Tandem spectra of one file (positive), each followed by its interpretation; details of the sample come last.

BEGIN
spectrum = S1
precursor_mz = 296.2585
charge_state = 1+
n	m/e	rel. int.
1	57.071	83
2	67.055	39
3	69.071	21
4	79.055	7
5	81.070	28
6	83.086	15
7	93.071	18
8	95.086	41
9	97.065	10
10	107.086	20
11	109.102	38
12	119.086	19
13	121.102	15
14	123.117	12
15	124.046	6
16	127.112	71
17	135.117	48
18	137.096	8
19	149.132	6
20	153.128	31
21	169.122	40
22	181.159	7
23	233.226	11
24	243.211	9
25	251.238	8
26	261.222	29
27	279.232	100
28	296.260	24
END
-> Composition C18H34NO2+; not identified further. (p = 0.99). It comes off at 5.4 min.
Peaks: 57.071 C4H9+; 67.055 C5H7+; 69.071 C5H9+; 79.055 C6H7+; 81.070 C6H9+; 83.086 C6H11+; 93.071 C7H9+; 95.086 C7H11+; 97.065 C6H9O+ (C12H25NO lost); 107.086 C8H11+ (C10H23NO2 lost); 109.102 C8H13+ (C10H21NO2 lost); 119.086 C9H11+ (C9H23NO2 lost); 121.102 C9H13+ (C9H21NO2 lost); 123.117 C9H15+ (C9H19NO2 lost); 127.112 C8H15O+ (C10H19NO lost); 135.117 C10H15+ (C8H19NO2 lost); 137.096 C9H13O+ (C9H21NO lost); 149.132 C11H17+ (C7H17NO2 lost); 153.128 C10H17O+ (C8H17NO lost); 169.122 C10H17O2+ (C8H17N lost); 181.159 C12H21O+ (C6H13NO lost); 243.211 C18H27+ (2 H2O + NH3 lost); 251.238 C17H31O+ (CH3NO lost); 261.222 C18H29O+ (H2O + NH3 lost); 296.260 C18H34NO2+ precursor

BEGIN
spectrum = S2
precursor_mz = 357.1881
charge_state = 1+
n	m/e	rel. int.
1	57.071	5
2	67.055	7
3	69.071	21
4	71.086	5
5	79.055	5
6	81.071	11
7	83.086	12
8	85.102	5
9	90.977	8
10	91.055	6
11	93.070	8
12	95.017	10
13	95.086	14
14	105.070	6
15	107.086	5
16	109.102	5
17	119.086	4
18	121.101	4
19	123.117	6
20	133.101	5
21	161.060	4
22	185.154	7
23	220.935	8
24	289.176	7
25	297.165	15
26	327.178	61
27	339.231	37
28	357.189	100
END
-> Precursor loses CH2O to 327.178. By mass alone: 133.101 C10H13+, 123.117 C9H15+, 121.101 C9H13+, 119.086 C9H11+, 109.102 C8H13+, 107.086 C8H11+, 105.070 C8H9+, 95.086 C7H11+, 93.070 C7H9+, 91.055 C7H7+, 85.102 C6H13+, 83.086 C6H11+, 81.071 C6H9+, 79.055 C6H7+, 71.086 C5H11+, 69.071 C5H9+. No confident formula. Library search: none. It comes off at 5.5 min.

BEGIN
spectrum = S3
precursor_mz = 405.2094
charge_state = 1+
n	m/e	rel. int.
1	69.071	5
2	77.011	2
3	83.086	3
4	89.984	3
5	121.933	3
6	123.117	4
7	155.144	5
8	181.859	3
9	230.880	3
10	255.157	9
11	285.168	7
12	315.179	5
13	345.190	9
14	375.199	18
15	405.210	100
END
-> Precursor loses CH2O to 375.199, C2H4O2 to 345.190. Formula candidates: C17H34NaO9+ (score 0.70, explains 74%). Top candidate: [M+Na]+ of C17H34O9. Assuming C17H34NaO9+: fragments: 375.199 C16H32NaO8+, 345.190 C15H30NaO7+, 315.179 C14H28NaO6+, 285.168 C13H26NaO5+, 255.157 C12H24NaO4+, 155.144 C10H19O+, 123.117 C9H15+, 83.086 C6H11+, 69.071 C5H9+. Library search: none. It comes off at 5.5 min.

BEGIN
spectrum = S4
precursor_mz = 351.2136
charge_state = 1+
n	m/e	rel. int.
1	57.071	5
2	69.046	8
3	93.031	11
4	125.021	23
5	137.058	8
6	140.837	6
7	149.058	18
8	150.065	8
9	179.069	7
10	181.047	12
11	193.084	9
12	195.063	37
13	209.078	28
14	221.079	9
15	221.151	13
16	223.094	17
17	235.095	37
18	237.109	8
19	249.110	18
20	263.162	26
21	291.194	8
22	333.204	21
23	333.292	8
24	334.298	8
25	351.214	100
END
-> Precursor loses H2O to 333.204, C2H4O2 to 291.194. By mass alone: 69.046 C3H5N2+. Formula candidates: C16H27N6O3+ (score 0.20, explains 80%). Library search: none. It comes off at 5.5 min.

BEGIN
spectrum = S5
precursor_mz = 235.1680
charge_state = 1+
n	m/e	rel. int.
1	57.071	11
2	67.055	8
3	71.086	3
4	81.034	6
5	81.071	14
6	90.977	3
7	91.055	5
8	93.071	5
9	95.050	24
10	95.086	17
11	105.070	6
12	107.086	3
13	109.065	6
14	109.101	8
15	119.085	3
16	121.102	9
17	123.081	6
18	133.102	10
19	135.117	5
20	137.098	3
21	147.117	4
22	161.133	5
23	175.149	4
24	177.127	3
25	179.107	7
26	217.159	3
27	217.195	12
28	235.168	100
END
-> Precursor loses H2O to 217.159, C4H8 to 179.107. By mass alone: 161.133 C12H17+, 147.117 C11H15+, 135.117 C10H15+, 133.102 C10H13+, 123.081 C8H11O+, 121.102 C9H13+, 119.085 C9H11+, 109.101 C8H13+, 109.065 C7H9O+, 107.086 C8H11+, 105.070 C8H9+, 95.086 C7H11+, 95.050 C6H7O+, 93.071 C7H9+, 91.055 C7H7+, 81.071 C6H9+, 81.034 C5H5O+, 71.086 C5H11+, 67.055 C5H7+. Possible markers: 91.055 (benzyl or tropylium). No confident formula. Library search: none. It comes off at 5.6 min.

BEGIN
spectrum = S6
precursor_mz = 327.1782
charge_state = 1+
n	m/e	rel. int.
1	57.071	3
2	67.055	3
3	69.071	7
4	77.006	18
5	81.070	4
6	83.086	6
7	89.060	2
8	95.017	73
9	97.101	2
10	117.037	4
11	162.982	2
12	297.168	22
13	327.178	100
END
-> Precursor loses CH2O to 297.168. By mass alone: 83.086 C6H11+, 81.070 C6H9+, 69.071 C5H9+. No confident formula. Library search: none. It comes off at 5.6 min.

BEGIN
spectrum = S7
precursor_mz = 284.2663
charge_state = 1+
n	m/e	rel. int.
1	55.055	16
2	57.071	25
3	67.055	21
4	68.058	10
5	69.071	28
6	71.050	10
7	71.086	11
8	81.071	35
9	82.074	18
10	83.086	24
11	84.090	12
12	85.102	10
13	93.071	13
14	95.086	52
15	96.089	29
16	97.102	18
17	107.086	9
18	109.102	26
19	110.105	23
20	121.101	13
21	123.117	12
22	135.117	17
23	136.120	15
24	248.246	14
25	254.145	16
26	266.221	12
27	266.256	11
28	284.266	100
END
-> Precursor loses H2O to 266.256, 2 H2O to 248.246. By mass alone: 83.086 C6H11+, 81.071 C6H9+, 71.086 C5H11+, 71.050 C4H7O+, 69.071 C5H9+, 67.055 C5H7+, 57.071 C4H9+. No confident formula. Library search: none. It comes off at 5.7 min.

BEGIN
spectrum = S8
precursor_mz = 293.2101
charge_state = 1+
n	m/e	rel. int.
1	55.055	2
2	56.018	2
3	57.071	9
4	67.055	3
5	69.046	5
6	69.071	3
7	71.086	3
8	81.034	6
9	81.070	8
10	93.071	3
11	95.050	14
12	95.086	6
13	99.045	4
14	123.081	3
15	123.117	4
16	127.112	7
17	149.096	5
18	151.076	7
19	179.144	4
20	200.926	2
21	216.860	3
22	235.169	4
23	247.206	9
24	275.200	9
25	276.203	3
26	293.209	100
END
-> Precursor loses H2O to 275.200, CH2O2 to 247.206. By mass alone: 127.112 C8H15O+, 123.117 C9H15+, 123.081 C8H11O+, 99.045 C5H7O2+, 95.086 C7H11+, 95.050 C6H7O+, 93.071 C7H9+, 81.070 C6H9+, 81.034 C5H5O+, 71.086 C5H11+, 69.071 C5H9+, 69.046 C3H5N2+, 55.055 C4H7+. No confident formula. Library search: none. It comes off at 5.7 min.

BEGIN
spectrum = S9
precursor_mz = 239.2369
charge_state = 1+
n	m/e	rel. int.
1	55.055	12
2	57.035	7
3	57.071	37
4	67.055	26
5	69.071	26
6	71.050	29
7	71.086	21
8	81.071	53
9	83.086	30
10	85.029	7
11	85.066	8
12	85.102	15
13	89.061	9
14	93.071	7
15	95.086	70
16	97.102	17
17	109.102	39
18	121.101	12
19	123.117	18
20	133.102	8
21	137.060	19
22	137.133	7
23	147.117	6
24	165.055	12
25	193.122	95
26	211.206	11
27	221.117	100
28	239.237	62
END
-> Composition C16H31O+; not identified further. (p = 1.00). It comes off at 5.7 min.
Peaks: 55.055 C4H7+ (C12H24O lost); 57.035 C3H5O+ (C13H26 lost); 57.071 C4H9+ (C12H22O lost); 67.055 C5H7+ (C11H24O lost); 69.071 C5H9+ (C11H22O lost); 71.050 C4H7O+ (C12H24 lost); 71.086 C5H11+ (C11H20O lost); 81.071 C6H9+ (C10H22O lost); 83.086 C6H11+ (C10H20O lost); 85.066 C5H9O+ (C11H22 lost); 85.102 C6H13+ (C10H18O lost); 93.071 C7H9+ (C9H22O lost); 95.086 C7H11+ (C9H20O lost); 97.102 C7H13+ (C9H18O lost); 109.102 C8H13+ (C8H18O lost); 121.101 C9H13+ (C7H18O lost); 123.117 C9H15+ (C7H16O lost); 137.133 C10H17+ (C6H14O lost); 211.206 C14H27O+ (C2H4 lost); 239.237 C16H31O+ precursor

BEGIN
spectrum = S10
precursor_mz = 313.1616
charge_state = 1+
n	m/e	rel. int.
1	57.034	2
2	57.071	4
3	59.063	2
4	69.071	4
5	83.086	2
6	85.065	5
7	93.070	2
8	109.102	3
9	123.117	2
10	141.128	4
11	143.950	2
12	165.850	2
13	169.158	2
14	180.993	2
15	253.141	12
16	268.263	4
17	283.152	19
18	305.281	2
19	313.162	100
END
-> Precursor loses CH2O to 283.152, C2H4O2 to 253.141. By mass alone: 141.128 C9H17O+, 123.117 C9H15+, 109.102 C8H13+, 93.070 C7H9+, 85.065 C5H9O+, 83.086 C6H11+, 69.071 C5H9+, 57.071 C4H9+. No confident formula. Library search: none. It comes off at 5.7 min.

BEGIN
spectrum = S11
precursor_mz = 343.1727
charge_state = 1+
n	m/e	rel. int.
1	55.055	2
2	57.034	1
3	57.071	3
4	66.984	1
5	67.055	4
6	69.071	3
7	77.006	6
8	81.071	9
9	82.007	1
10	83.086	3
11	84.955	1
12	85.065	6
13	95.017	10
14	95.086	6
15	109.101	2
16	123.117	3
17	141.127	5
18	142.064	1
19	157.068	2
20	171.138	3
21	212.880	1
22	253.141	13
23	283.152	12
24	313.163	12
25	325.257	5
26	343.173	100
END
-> Best ion formula, uncertain: C15H28NaO7+. (p = 0.66). It comes off at 5.8 min.
Peaks: 55.055 C4H7+; 57.034 C3H5O+; 57.071 C4H9+; 67.055 C5H7+; 69.071 C5H9+; 81.071 C6H9+; 83.086 C6H11+; 85.065 C5H9O+; 95.086 C7H11+; 109.101 C8H13+; 123.117 C9H15+; 141.127 C9H17O+; 171.138 C10H19O2+ (C5H9NaO5 lost); 283.152 C13H24NaO5+ (C2H4O2 lost); 313.163 C14H26NaO6+ (CH2O lost); 343.173 C15H28NaO7+ precursor

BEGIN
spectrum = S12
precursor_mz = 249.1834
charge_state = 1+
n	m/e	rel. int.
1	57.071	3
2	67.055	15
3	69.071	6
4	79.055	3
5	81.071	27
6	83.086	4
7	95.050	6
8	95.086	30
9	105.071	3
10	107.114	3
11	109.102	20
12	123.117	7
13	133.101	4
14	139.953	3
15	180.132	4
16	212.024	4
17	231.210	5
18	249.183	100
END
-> By mass alone: 133.101 C10H13+, 123.117 C9H15+, 109.102 C8H13+, 95.086 C7H11+, 83.086 C6H11+, 81.071 C6H9+, 79.055 C6H7+, 69.071 C5H9+, 67.055 C5H7+. No confident formula. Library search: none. It comes off at 5.9 min.

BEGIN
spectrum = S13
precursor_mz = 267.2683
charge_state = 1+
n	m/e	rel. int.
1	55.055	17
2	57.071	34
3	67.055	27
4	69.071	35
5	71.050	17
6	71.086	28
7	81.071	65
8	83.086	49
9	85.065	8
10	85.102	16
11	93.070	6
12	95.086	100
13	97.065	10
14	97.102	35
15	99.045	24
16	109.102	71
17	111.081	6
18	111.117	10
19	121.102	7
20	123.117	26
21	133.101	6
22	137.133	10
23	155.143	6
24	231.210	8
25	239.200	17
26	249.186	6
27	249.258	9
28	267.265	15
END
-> A weak lead: FOH 18:2, C18H34O, [M+H]+. (p = 0.52). It comes off at 5.9 min.
Peaks: 55.055 C4H7+; 57.071 C4H9+; 67.055 C5H7+; 69.071 C5H9+ (C13H26O lost); 71.050 C4H7O+ (C14H28 lost); 71.086 C5H11+ (C13H24O lost); 81.071 C6H9+ (C12H26O lost); 83.086 C6H11+ (C12H24O lost); 85.065 C5H9O+ (C13H26 lost); 85.102 C6H13+ (C12H22O lost); 93.070 C7H9+ (C11H26O lost); 95.086 C7H11+ (C11H24O lost); 97.065 C6H9O+ (C12H26 lost); 97.102 C7H13+ (C11H22O lost); 109.102 C8H13+ (C10H22O lost); 111.081 C7H11O+ (C11H24 lost); 111.117 C8H15+ (C10H20O lost); 121.102 C9H13+ (C9H22O lost); 123.117 C9H15+ (C9H20O lost); 137.133 C10H17+ (C8H18O lost); 155.143 C10H19O+ (C8H16 lost); 249.258 C18H33+ (H2O lost)

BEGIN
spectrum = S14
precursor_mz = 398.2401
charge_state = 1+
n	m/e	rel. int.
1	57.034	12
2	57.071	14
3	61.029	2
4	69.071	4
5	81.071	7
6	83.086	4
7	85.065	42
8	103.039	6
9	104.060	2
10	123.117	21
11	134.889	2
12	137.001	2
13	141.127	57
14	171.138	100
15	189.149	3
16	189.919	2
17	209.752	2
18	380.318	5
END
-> Best ion formula, uncertain: C17H36NO9+. (p = 0.60). It comes off at 6.0 min.
Peaks: 57.034 C3H5O+; 57.071 C4H9+; 69.071 C5H9+; 81.071 C6H9+; 85.065 C5H9O+; 103.039 C4H7O3+; 123.117 C9H15+; 141.127 C9H17O+; 171.138 C10H19O2+

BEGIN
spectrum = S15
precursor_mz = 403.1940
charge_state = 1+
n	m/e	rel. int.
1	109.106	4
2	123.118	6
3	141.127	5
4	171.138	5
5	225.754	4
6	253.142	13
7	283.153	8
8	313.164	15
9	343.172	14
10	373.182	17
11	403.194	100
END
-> Best ion formula, uncertain: C17H32NaO9+. (p = 0.70). It comes off at 6.0 min.
Peaks: 123.118 C9H15+; 141.127 C9H17O+; 171.138 C10H19O2+; 253.142 C12H22NaO4+ (C5H10O5 lost); 283.153 C13H24NaO5+ (C4H8O4 lost); 313.164 C14H26NaO6+ (C3H6O3 lost); 403.194 C17H32NaO9+ precursor

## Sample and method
Acquired on: Q Exactive
Run details: dose: 10 ug/ml
Project: samples run for paper
Accession: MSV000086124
